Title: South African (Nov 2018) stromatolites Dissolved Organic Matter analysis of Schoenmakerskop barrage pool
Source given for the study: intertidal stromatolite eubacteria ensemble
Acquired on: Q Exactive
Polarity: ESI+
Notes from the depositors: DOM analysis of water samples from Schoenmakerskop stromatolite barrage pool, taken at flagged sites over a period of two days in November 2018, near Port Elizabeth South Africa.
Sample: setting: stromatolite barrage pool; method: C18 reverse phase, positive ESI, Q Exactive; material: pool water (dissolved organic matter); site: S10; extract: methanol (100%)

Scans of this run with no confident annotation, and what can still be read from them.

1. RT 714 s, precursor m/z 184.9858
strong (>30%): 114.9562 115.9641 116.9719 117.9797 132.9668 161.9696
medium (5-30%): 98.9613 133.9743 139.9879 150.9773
Likely inorganic or metal-containing ion. (p = 0.80)

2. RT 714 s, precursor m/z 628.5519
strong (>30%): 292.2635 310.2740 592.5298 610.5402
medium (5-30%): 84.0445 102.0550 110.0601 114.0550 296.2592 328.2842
Tentatively the lipid Cer 37:1;O5 (C37H73NO6, [M+H]+). (p = 0.78).
Fragment ions: m/z 84.0445 C4H6NO+; m/z 102.0550 C4H8NO2+; m/z 110.0601 C6H8NO+; m/z 114.0550 C5H8NO2+; m/z 292.2635 C19H34NO+; m/z 296.2592 C18H34NO2+; m/z 310.2740 C19H36NO2+; m/z 328.2842 C19H38NO3+; m/z 592.5298 C37H70NO4+ loss of 2 H2O; m/z 610.5402 C37H72NO5+ loss of H2O

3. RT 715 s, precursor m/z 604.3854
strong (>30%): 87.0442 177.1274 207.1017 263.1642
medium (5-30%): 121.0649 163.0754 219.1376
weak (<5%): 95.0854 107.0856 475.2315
Likely Cc1cc(CCC(=O)OCCOCCOCCOC(=O)CCc2cc(C)c(O)c(C(C)(C)C)c2)cc(C(C)(C)C)c1O (C34H50O8, [M+NH4]+). (p = 0.84).
Fragment ions: m/z 87.0442 C4H7O2+; m/z 121.0649 C8H9O+; m/z 163.0754 C10H11O2+; m/z 177.1274 C12H17O+ (*Cc1cc(C)c(O)c(C(C)(C)C)c1); m/z 207.1017 C12H15O3+; m/z 219.1376 C14H19O2+ (*C(=O)CCc1cc(C)c(O)c(C(C)(C)C)c1); m/z 263.1642 C16H23O3+ (*CCOC(=O)CCc1cc(C)c(O)c(C(C)(C)C)c1)
Possible structures for C34H50O8 [M+NH4]+ (probability): Cc1cc(CCC(=O)OCCOCCOCCOC(=O)CCc2cc(C)c(O)c(C(C)(C)C)c2)cc(C(C)(C)C)c1O, p=84%; other, p=16%

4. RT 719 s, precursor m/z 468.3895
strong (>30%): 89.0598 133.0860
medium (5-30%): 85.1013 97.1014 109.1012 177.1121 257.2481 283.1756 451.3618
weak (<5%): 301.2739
C24H54NO7+; most likely C24H50O7 as [M+NH4]+. No structure assigned. (p = 0.80).
Fragment ions: m/z 85.1013 C6H13+; m/z 97.1014 C7H13+; m/z 109.1012 C8H13+; m/z 257.2481 C16H33O2+; m/z 283.1756 C12H27O7+; m/z 451.3618 C24H51O7+ loss of NH3
Possible structures for C24H50O7 [M+NH4]+ (probability): Hexaethylene glycol monododecyl ether, CCCCCCCCCCCCOCCOCCOCCOCCOCCOCCO, p=20%; CCCCCCCCCCC(C)OCCOCCOCCOCCOCCOCCO (in silico), p=5%; other, p=75%

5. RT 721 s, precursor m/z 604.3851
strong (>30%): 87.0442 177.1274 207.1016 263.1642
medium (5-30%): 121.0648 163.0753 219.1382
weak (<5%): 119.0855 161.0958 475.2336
Likely Cc1cc(CCC(=O)OCCOCCOCCOC(=O)CCc2cc(C)c(O)c(C(C)(C)C)c2)cc(C(C)(C)C)c1O (C34H50O8, [M+NH4]+). (p = 0.84).
Fragment ions: m/z 87.0442 C4H7O2+; m/z 121.0648 C8H9O+; m/z 163.0753 C10H11O2+; m/z 177.1274 C12H17O+ (*Cc1cc(C)c(O)c(C(C)(C)C)c1); m/z 207.1016 C12H15O3+; m/z 219.1382 C14H19O2+ (*C(=O)CCc1cc(C)c(O)c(C(C)(C)C)c1); m/z 263.1642 C16H23O3+ (*CCOC(=O)CCc1cc(C)c(O)c(C(C)(C)C)c1)
Possible structures for C34H50O8 [M+NH4]+ (probability): Cc1cc(CCC(=O)OCCOCCOCCOC(=O)CCc2cc(C)c(O)c(C(C)(C)C)c2)cc(C(C)(C)C)c1O, p=84%; other, p=16%

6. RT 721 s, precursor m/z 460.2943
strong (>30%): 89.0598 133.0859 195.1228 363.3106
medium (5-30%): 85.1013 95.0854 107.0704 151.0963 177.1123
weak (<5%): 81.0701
Likely CCCCCCCCCCCCOCCOCCOCCOCCOS(=O)(=O)O or a close isomer (C20H42O8S, [M+NH4]+). (p = 0.75).
Fragment ions: m/z 81.0701 C6H9+; m/z 85.1013 C6H13+; m/z 89.0598 C4H9O2+; m/z 95.0854 C7H11+; m/z 107.0704 C4H11O3+; m/z 133.0859 C6H13O3+; m/z 151.0963 C6H15O4+; m/z 177.1123 C8H17O4+; m/z 195.1228 C8H19O5+; m/z 363.3106 C20H43O5+ loss of H3NO3S
Possible structures for C20H42O8S [M+NH4]+ (probability): CCCCCCCCCCCCOCCOCCOCCOCCOS(=O)(=O)O, p=75%; other, p=25%

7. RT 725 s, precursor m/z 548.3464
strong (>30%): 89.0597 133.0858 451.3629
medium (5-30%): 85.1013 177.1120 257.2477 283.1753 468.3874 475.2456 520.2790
Tentatively CCCCCCCCCCCCOCCOCCOCCOCCOCCOCCOS(=O)(=O)O or a related isomer (C24H50O10S, [M+NH4]+). (p = 0.69).
Fragment ions: m/z 85.1013 C6H13+; m/z 89.0597 C4H9O2+; m/z 133.0858 C6H13O3+; m/z 177.1120 C8H17O4+; m/z 257.2477 C16H33O2+; m/z 283.1753 C12H27O7+; m/z 451.3629 C24H51O7+ loss of H3NO3S
Possible structures for C24H50O10S [M+NH4]+ (probability): CCCCCCCCCCCCOCCOCCOCCOCCOCCOCCOS(=O)(=O)O, p=69%; other, p=31%

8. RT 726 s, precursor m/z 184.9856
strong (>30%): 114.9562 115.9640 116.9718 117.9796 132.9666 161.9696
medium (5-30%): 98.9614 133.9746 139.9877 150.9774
Likely inorganic or metal-containing ion. (p = 0.80)

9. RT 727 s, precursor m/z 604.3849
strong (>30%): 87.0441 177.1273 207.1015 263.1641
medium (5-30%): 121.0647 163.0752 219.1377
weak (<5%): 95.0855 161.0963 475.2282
Likely Cc1cc(CCC(=O)OCCOCCOCCOC(=O)CCc2cc(C)c(O)c(C(C)(C)C)c2)cc(C(C)(C)C)c1O (C34H50O8, [M+NH4]+). (p = 0.84).
Fragment ions: m/z 87.0441 C4H7O2+; m/z 121.0647 C8H9O+; m/z 163.0752 C10H11O2+; m/z 177.1273 C12H17O+ (*Cc1cc(C)c(O)c(C(C)(C)C)c1); m/z 207.1015 C12H15O3+; m/z 219.1377 C14H19O2+ (*C(=O)CCc1cc(C)c(O)c(C(C)(C)C)c1); m/z 263.1641 C16H23O3+ (*CCOC(=O)CCc1cc(C)c(O)c(C(C)(C)C)c1)
Possible structures for C34H50O8 [M+NH4]+ (probability): Cc1cc(CCC(=O)OCCOCCOCCOC(=O)CCc2cc(C)c(O)c(C(C)(C)C)c2)cc(C(C)(C)C)c1O, p=84%; other, p=16%

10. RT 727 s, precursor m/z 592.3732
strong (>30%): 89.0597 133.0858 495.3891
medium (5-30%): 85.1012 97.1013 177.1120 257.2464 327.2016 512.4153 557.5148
Tentatively CCCCCCCCCCCCOCCOCCOCCOCCOCCOCCOCCOS(=O)(=O)O or a related isomer (C26H54O11S, [M+NH4]+). Class: Organic sulfuric acids and derivatives. (p = 0.55).
Fragment ions: m/z 85.1012 C6H13+; m/z 89.0597 C4H9O2+; m/z 97.1013 C7H13+; m/z 133.0858 C6H13O3+; m/z 177.1120 C8H17O4+; m/z 327.2016 C14H31O8+; m/z 495.3891 C26H55O8+ loss of H3NO3S
Possible structures for C26H54O11S [M+NH4]+ (probability): CCCCCCCCCCCCOCCOCCOCCOCCOCCOCCOCCOS(=O)(=O)O, p=55%; other, p=45%

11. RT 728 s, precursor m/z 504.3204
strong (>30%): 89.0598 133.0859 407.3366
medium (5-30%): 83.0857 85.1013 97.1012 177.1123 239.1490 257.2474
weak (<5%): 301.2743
Likely C12-alkyl-5-ethoxy-sulfate, CCCCCCCCCCCCOCCOCCOCCOCCOCCOS(=O)(=O)O or a close isomer (C22H46O9S, [M+NH4]+). (p = 0.74).
Fragment ions: m/z 83.0857 C6H11+; m/z 85.1013 C6H13+; m/z 89.0598 C4H9O2+; m/z 97.1012 C7H13+; m/z 133.0859 C6H13O3+; m/z 177.1123 C8H17O4+; m/z 239.1490 C10H23O6+; m/z 257.2474 C16H33O2+; m/z 301.2743 C18H37O3+; m/z 407.3366 C22H47O6+ loss of H3NO3S
Possible structures for C22H46O9S [M+NH4]+ (probability): C12-alkyl-5-ethoxy-sulfate, CCCCCCCCCCCCOCCOCCOCCOCCOCCOS(=O)(=O)O, p=74%; other, p=26%

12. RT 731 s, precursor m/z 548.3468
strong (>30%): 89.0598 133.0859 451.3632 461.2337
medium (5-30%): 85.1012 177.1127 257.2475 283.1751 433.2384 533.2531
Tentatively CCCCCCCCCCCCOCCOCCOCCOCCOCCOCCOS(=O)(=O)O or a related isomer (C24H50O10S, [M+NH4]+). Class: Organic sulfuric acids and derivatives. (p = 0.66).
Fragment ions: m/z 85.1012 C6H13+; m/z 89.0598 C4H9O2+; m/z 133.0859 C6H13O3+; m/z 177.1127 C8H17O4+; m/z 257.2475 C16H33O2+; m/z 283.1751 C12H27O7+; m/z 451.3632 C24H51O7+ loss of H3NO3S
Possible structures for C24H50O10S [M+NH4]+ (probability): CCCCCCCCCCCCOCCOCCOCCOCCOCCOCCOS(=O)(=O)O, p=66%; other, p=34%

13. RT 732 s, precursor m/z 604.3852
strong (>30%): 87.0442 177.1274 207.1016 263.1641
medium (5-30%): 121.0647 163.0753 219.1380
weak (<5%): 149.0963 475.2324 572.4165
Likely Cc1cc(CCC(=O)OCCOCCOCCOC(=O)CCc2cc(C)c(O)c(C(C)(C)C)c2)cc(C(C)(C)C)c1O (C34H50O8, [M+NH4]+). Class: Benzene and substituted derivatives. (p = 0.84).
Fragment ions: m/z 87.0442 C4H7O2+; m/z 121.0647 C8H9O+; m/z 163.0753 C10H11O2+; m/z 177.1274 C12H17O+ (*Cc1cc(C)c(O)c(C(C)(C)C)c1); m/z 207.1016 C12H15O3+; m/z 219.1380 C14H19O2+ (*C(=O)CCc1cc(C)c(O)c(C(C)(C)C)c1); m/z 263.1641 C16H23O3+ (*CCOC(=O)CCc1cc(C)c(O)c(C(C)(C)C)c1)
Possible structures for C34H50O8 [M+NH4]+ (probability): Cc1cc(CCC(=O)OCCOCCOCCOC(=O)CCc2cc(C)c(O)c(C(C)(C)C)c2)cc(C(C)(C)C)c1O, p=84%; other, p=16%

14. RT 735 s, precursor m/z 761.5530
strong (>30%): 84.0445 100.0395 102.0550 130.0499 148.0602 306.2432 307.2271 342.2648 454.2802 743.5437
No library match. Formula: undetermined. By mass alone: 148.0602 C5H10NO4+, 130.0499 C5H8NO3+, 102.0550 C4H8NO2+, 100.0395 C4H6NO2+, 84.0445 C4H6NO+.

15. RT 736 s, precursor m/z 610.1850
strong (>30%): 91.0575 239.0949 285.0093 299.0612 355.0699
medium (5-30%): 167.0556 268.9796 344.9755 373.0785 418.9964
Likely siloxane background ion. (p = 0.95)

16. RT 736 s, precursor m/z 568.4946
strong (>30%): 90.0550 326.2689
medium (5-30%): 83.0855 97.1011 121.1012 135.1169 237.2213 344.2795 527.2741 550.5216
C34H66NO5+; most likely C34H65NO5 as [M+H]+. No structure assigned. (p = 1.00).
Fragment ions: m/z 83.0855 C6H11+; m/z 90.0550 C3H8NO2+; m/z 97.1011 C7H13+; m/z 135.1169 C10H15+; m/z 237.2213 C16H29O+; m/z 326.2689 C19H36NO3+; m/z 344.2795 C19H38NO4+
Possible structures for C34H65NO5 [M+H]+ (probability): COC(=O)CNC(=O)CC(CCCCCCCCCCC(C)C)OC(=O)CCCCCCCCCCCC(C)C (in silico), p=8%; CCCCCCCCCCCCCC(CC(=O)NCC(=O)OC)OC(=O)CCCCCCCCCCCC(C)C (in silico), p=7%; other, p=85%

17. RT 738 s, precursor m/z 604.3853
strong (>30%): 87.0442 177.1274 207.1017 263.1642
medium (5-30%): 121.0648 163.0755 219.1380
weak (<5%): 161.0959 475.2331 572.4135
Likely Cc1cc(CCC(=O)OCCOCCOCCOC(=O)CCc2cc(C)c(O)c(C(C)(C)C)c2)cc(C(C)(C)C)c1O (C34H50O8, [M+NH4]+). (p = 0.84).
Fragment ions: m/z 87.0442 C4H7O2+; m/z 121.0648 C8H9O+; m/z 163.0755 C10H11O2+; m/z 177.1274 C12H17O+ (*Cc1cc(C)c(O)c(C(C)(C)C)c1); m/z 207.1017 C12H15O3+; m/z 219.1380 C14H19O2+ (*C(=O)CCc1cc(C)c(O)c(C(C)(C)C)c1); m/z 263.1642 C16H23O3+ (*CCOC(=O)CCc1cc(C)c(O)c(C(C)(C)C)c1)
Possible structures for C34H50O8 [M+NH4]+ (probability): Cc1cc(CCC(=O)OCCOCCOCCOC(=O)CCc2cc(C)c(O)c(C(C)(C)C)c2)cc(C(C)(C)C)c1O, p=84%; other, p=16%

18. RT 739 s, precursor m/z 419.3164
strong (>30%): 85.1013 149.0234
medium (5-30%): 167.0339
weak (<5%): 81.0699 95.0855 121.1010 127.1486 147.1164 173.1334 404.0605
Tentatively Diisononyl phthalate, CC(C)CCCCCCOC(=O)c1ccccc1C(=O)OCCCCCCC(C)C or a related isomer (C26H42O4, [M+H]+). (p = 0.52).
Fragment ions: m/z 85.1013 C6H13+; m/z 149.0234 C8H5O3+; m/z 167.0339 C8H7O4+
Possible structures for C26H42O4 [M+H]+ (probability): Diisononyl phthalate, CC(C)CCCCCCOC(=O)c1ccccc1C(=O)OCCCCCCC(C)C, p=52%; Bis(3,5,5-trimethylhexyl) phthalate, CC(CCOC(=O)c1ccccc1C(=O)OCCC(C)CC(C)(C)C)CC(C)(C)C, p=6%; Dinonyl phthalate, CCCCCCCCCOC(=O)c1ccccc1C(=O)OCCCCCCCCC, p=5%; other, p=37%

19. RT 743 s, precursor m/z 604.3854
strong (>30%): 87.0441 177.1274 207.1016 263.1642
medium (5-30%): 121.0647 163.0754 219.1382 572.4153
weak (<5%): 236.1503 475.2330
Likely Cc1cc(CCC(=O)OCCOCCOCCOC(=O)CCc2cc(C)c(O)c(C(C)(C)C)c2)cc(C(C)(C)C)c1O (C34H50O8, [M+NH4]+). (p = 0.84).
Fragment ions: m/z 87.0441 C4H7O2+; m/z 121.0647 C8H9O+; m/z 163.0754 C10H11O2+; m/z 177.1274 C12H17O+ (*Cc1cc(C)c(O)c(C(C)(C)C)c1); m/z 207.1016 C12H15O3+; m/z 219.1382 C14H19O2+ (*C(=O)CCc1cc(C)c(O)c(C(C)(C)C)c1); m/z 263.1642 C16H23O3+ (*CCOC(=O)CCc1cc(C)c(O)c(C(C)(C)C)c1)
Possible structures for C34H50O8 [M+NH4]+ (probability): Cc1cc(CCC(=O)OCCOCCOCCOC(=O)CCc2cc(C)c(O)c(C(C)(C)C)c2)cc(C(C)(C)C)c1O, p=84%; other, p=16%

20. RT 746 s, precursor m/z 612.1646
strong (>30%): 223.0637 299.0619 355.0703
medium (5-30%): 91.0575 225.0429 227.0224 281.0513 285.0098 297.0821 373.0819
Likely siloxane background ion. (p = 0.95)

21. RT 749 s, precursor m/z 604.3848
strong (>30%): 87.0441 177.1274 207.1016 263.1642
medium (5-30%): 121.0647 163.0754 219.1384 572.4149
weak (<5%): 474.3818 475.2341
Likely Cc1cc(CCC(=O)OCCOCCOCCOC(=O)CCc2cc(C)c(O)c(C(C)(C)C)c2)cc(C(C)(C)C)c1O (C34H50O8, [M+NH4]+). Class: Benzene and substituted derivatives. (p = 0.84).
Fragment ions: m/z 87.0441 C4H7O2+; m/z 121.0647 C8H9O+; m/z 163.0754 C10H11O2+; m/z 177.1274 C12H17O+ (*Cc1cc(C)c(O)c(C(C)(C)C)c1); m/z 207.1016 C12H15O3+; m/z 219.1384 C14H19O2+ (*C(=O)CCc1cc(C)c(O)c(C(C)(C)C)c1); m/z 263.1642 C16H23O3+ (*CCOC(=O)CCc1cc(C)c(O)c(C(C)(C)C)c1)
Possible structures for C34H50O8 [M+NH4]+ (probability): Cc1cc(CCC(=O)OCCOCCOCCOC(=O)CCc2cc(C)c(O)c(C(C)(C)C)c2)cc(C(C)(C)C)c1O, p=84%; other, p=16%

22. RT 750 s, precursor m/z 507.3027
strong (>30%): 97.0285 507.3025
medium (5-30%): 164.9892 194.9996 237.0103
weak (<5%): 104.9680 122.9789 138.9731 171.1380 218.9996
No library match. Tentative formulas, best first: C22H43N4O9+, score 0.38. By mass alone: 97.0285 C5H5O2+.

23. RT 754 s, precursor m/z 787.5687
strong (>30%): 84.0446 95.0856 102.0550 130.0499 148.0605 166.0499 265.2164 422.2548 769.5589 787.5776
Best ion formula, uncertain: C42H79N2O11+. (p = 0.61).
Fragment ions: m/z 84.0446 C4H6NO+; m/z 95.0856 C7H11+; m/z 102.0550 C4H8NO2+; m/z 130.0499 C5H8NO3+; m/z 148.0605 C5H10NO4+; m/z 166.0499 C8H8NO3+; m/z 265.2164 C17H29O2+; m/z 422.2548 C23H36NO6+; m/z 769.5589 C42H77N2O10+ loss of H2O

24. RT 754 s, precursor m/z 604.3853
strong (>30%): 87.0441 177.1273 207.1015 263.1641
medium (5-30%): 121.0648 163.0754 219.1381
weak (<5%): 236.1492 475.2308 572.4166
Likely Cc1cc(CCC(=O)OCCOCCOCCOC(=O)CCc2cc(C)c(O)c(C(C)(C)C)c2)cc(C(C)(C)C)c1O (C34H50O8, [M+NH4]+). (p = 0.85).
Fragment ions: m/z 87.0441 C4H7O2+; m/z 121.0648 C8H9O+; m/z 163.0754 C10H11O2+; m/z 177.1273 C12H17O+ (*Cc1cc(C)c(O)c(C(C)(C)C)c1); m/z 207.1015 C12H15O3+; m/z 219.1381 C14H19O2+ (*C(=O)CCc1cc(C)c(O)c(C(C)(C)C)c1); m/z 263.1641 C16H23O3+ (*CCOC(=O)CCc1cc(C)c(O)c(C(C)(C)C)c1)
Possible structures for C34H50O8 [M+NH4]+ (probability): Cc1cc(CCC(=O)OCCOCCOCCOC(=O)CCc2cc(C)c(O)c(C(C)(C)C)c2)cc(C(C)(C)C)c1O, p=85%; other, p=15%

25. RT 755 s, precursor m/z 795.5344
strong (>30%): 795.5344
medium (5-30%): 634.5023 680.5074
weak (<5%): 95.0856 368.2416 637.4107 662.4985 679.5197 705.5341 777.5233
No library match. Formula: undetermined. Neutral losses: H2O to 777.5233. By mass alone: 95.0856 C7H11+.

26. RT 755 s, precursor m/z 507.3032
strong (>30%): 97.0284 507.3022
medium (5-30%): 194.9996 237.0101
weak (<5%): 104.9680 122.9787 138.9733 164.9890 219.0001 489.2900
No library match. Tentative formulas, best first: C22H43N4O9+, score 0.17. By mass alone: 97.0284 C5H5O2+.

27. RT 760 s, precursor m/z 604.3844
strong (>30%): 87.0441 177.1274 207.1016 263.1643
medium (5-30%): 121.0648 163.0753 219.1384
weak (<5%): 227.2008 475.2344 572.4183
Likely Cc1cc(CCC(=O)OCCOCCOCCOC(=O)CCc2cc(C)c(O)c(C(C)(C)C)c2)cc(C(C)(C)C)c1O (C34H50O8, [M+NH4]+). (p = 0.85).
Fragment ions: m/z 87.0441 C4H7O2+; m/z 121.0648 C8H9O+; m/z 163.0753 C10H11O2+; m/z 177.1274 C12H17O+ (*Cc1cc(C)c(O)c(C(C)(C)C)c1); m/z 207.1016 C12H15O3+; m/z 219.1384 C14H19O2+ (*C(=O)CCc1cc(C)c(O)c(C(C)(C)C)c1); m/z 263.1643 C16H23O3+ (*CCOC(=O)CCc1cc(C)c(O)c(C(C)(C)C)c1)
Possible structures for C34H50O8 [M+NH4]+ (probability): Cc1cc(CCC(=O)OCCOCCOCCOC(=O)CCc2cc(C)c(O)c(C(C)(C)C)c2)cc(C(C)(C)C)c1O, p=85%; other, p=15%

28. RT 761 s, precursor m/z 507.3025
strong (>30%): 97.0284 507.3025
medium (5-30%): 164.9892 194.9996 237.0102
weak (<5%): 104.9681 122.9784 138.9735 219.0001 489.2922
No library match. Tentative formulas, best first: C22H43N4O9+, score 0.34. By mass alone: 97.0284 C5H5O2+.

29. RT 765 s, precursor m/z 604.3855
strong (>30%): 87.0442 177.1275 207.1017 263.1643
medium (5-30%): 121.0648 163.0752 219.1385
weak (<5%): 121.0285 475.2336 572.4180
Likely Cc1cc(CCC(=O)OCCOCCOCCOC(=O)CCc2cc(C)c(O)c(C(C)(C)C)c2)cc(C(C)(C)C)c1O (C34H50O8, [M+NH4]+). Class: Benzene and substituted derivatives. (p = 0.85).
Fragment ions: m/z 87.0442 C4H7O2+; m/z 121.0648 C8H9O+; m/z 163.0752 C10H11O2+; m/z 177.1275 C12H17O+ (*Cc1cc(C)c(O)c(C(C)(C)C)c1); m/z 207.1017 C12H15O3+; m/z 219.1385 C14H19O2+ (*C(=O)CCc1cc(C)c(O)c(C(C)(C)C)c1); m/z 263.1643 C16H23O3+ (*CCOC(=O)CCc1cc(C)c(O)c(C(C)(C)C)c1); m/z 475.2336 C26H35O8+
Possible structures for C34H50O8 [M+NH4]+ (probability): Cc1cc(CCC(=O)OCCOCCOCCOC(=O)CCc2cc(C)c(O)c(C(C)(C)C)c2)cc(C(C)(C)C)c1O, p=85%; other, p=15%

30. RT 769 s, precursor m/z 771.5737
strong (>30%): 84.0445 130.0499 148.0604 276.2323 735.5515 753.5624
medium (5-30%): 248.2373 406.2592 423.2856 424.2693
C42H79N2O10+; most likely C42H78N2O10 as [M+H]+. No structure assigned. (p = 0.80).
Fragment ions: m/z 84.0445 C4H6NO+; m/z 130.0499 C5H8NO3+; m/z 148.0604 C5H10NO4+; m/z 248.2373 C17H30N+; m/z 276.2323 C18H30NO+; m/z 406.2592 C23H36NO5+; m/z 423.2856 C23H39N2O5+; m/z 424.2693 C23H38NO6+; m/z 735.5515 C42H75N2O8+ loss of 2 H2O; m/z 753.5624 C42H77N2O9+ loss of H2O
